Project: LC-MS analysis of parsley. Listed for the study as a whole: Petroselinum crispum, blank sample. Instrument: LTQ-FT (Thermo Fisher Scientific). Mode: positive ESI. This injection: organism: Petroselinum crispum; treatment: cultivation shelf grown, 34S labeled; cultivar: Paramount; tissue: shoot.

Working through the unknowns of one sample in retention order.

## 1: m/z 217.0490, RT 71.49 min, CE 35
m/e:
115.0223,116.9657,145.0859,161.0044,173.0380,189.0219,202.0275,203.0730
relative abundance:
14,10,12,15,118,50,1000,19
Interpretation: Tentative composition C12H9O4+. A better scan would help confirm this.

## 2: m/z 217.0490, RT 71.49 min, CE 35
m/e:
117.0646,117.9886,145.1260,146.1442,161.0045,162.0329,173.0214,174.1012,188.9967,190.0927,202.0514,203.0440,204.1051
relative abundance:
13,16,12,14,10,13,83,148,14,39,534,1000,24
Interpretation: Tentative composition C12H9O4+. A better scan would help confirm this. Some main peaks are unassigned, so the spectrum may be mixed.

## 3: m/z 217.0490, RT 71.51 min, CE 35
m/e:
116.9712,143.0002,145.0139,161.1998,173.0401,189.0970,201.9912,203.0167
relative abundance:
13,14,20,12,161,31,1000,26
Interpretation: Tentative composition C12H9O4+. A better scan would help confirm this. Some main peaks are unassigned, so the spectrum may be mixed.

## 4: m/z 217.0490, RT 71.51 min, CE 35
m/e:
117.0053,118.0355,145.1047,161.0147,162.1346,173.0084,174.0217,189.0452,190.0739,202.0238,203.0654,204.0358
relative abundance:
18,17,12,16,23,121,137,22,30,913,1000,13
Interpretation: Tentative composition C12H9O4+. A better scan would help confirm this. Some main peaks are unassigned, so the spectrum may be mixed.

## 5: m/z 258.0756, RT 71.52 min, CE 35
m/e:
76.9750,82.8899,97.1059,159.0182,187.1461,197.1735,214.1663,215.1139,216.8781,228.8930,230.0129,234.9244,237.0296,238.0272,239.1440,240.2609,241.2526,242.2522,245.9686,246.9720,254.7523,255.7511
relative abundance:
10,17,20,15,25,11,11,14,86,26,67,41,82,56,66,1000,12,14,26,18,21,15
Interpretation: Tentative composition C14H12NO4+. Another ion of the same compound would help confirm this. Some main peaks are unassigned, so the spectrum may be mixed.

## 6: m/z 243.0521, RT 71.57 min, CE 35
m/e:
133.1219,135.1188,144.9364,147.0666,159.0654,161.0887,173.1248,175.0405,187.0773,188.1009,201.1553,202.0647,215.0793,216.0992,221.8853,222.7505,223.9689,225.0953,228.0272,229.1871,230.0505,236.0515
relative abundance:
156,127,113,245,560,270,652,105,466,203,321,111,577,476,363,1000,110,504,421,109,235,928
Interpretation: No formula scored well. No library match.

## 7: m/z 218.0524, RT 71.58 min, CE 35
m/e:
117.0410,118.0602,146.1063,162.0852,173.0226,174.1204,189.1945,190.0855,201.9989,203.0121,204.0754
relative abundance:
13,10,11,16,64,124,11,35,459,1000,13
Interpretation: Tentative composition C12H9O4+. What was isolated is the M+1 isotope of that ion.

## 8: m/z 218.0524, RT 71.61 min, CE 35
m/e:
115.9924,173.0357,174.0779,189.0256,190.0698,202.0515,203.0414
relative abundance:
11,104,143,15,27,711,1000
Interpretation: Tentative composition C12H9O4+. What was isolated is the M+1 isotope of that ion.

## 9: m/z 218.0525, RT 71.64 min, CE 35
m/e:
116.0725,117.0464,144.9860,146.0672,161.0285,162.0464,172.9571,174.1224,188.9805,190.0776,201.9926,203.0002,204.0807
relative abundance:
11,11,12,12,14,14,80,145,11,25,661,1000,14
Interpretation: Tentative composition C12H9O4+. What was isolated is the M+1 isotope of that ion.

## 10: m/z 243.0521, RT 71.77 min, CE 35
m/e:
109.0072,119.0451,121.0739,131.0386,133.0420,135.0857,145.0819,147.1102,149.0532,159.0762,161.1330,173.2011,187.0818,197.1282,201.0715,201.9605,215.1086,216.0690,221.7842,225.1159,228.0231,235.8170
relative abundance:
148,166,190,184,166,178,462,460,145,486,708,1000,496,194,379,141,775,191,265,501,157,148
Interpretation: No formula scored well. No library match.

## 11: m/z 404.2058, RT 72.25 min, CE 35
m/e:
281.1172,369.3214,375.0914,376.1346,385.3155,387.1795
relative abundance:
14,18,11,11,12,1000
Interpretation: Mass differences fit NH3 to 387.1795. Candidate ion formulas, none certain: C22H30NO6+ 0.71; C20H31NNaO6+ 0.17. The first would be C22H26O6 as [M+NH4]+. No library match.

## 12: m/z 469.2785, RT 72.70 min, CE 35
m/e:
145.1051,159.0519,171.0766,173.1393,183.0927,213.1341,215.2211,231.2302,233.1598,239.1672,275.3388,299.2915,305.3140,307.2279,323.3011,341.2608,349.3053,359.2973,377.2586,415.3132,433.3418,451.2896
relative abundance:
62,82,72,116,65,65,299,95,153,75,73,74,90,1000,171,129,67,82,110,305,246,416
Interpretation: Tentative composition C25H41O8+. Some main peaks are unassigned, so the spectrum may be mixed.

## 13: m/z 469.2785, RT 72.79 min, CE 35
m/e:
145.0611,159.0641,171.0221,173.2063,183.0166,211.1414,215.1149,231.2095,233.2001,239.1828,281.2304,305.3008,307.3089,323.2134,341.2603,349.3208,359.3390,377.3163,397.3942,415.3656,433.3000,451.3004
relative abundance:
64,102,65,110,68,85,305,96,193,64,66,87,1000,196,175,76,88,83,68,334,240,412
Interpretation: Low-mass fragments fit 145.0611 C5H9N2O3+. No formula scored well. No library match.

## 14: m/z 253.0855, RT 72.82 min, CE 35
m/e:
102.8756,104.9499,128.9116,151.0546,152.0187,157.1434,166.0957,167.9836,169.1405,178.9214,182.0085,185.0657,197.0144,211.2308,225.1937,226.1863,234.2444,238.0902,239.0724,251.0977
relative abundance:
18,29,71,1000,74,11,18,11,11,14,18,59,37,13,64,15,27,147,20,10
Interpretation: Candidate ion formulas, none certain: C16H13O3+ 0.24. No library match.

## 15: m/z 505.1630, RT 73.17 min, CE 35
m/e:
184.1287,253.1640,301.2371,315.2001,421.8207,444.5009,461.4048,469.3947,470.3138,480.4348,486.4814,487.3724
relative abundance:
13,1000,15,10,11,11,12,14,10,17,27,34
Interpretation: Candidate ion formulas, none certain: C32H25O6+ 0.16. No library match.

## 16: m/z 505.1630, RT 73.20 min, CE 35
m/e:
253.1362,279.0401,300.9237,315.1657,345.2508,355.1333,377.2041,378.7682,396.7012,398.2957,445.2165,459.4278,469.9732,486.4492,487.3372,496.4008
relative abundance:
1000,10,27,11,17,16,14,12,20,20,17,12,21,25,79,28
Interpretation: Candidate ion formulas, none certain: C25H30O9P+ 0.34. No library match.

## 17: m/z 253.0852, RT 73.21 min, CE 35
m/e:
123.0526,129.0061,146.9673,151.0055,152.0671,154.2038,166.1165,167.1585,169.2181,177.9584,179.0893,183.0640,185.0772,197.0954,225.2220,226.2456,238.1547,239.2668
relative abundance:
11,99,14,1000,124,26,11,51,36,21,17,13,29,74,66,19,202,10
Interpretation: Candidate ion formulas, none certain: C8H17N2O5S+ 0.12. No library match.

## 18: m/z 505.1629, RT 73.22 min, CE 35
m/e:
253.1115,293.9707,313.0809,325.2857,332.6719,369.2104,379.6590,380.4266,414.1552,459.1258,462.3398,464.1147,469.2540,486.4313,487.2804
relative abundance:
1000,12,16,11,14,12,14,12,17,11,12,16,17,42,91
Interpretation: Candidate ion formulas, none certain: C24H29N2O8S+ 0.14. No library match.

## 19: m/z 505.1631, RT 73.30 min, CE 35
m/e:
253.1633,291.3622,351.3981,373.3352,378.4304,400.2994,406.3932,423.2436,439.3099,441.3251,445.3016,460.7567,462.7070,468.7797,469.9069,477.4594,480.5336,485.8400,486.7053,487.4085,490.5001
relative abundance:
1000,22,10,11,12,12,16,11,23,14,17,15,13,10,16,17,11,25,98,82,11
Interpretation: Candidate ion formulas, none certain: C33H26FO2S+ 0.09. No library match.

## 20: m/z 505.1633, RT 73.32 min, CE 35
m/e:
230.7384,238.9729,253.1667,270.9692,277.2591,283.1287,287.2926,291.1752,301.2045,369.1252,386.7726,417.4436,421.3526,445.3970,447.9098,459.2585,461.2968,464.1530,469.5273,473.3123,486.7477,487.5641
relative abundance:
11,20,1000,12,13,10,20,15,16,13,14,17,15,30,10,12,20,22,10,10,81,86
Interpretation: Candidate ion formulas, none certain: C24H29N2O8S+ 0.23. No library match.

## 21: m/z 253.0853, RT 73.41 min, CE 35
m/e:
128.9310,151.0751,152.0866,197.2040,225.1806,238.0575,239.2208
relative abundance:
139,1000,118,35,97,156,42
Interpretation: Candidate ion formulas, none certain: C16H13O3+ 0.52. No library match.

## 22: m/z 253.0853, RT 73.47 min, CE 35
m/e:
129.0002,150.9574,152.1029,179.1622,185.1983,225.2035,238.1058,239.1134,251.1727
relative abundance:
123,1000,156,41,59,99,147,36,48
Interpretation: Candidate ion formulas, none certain: C8H17N2O5S+ 0.11. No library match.
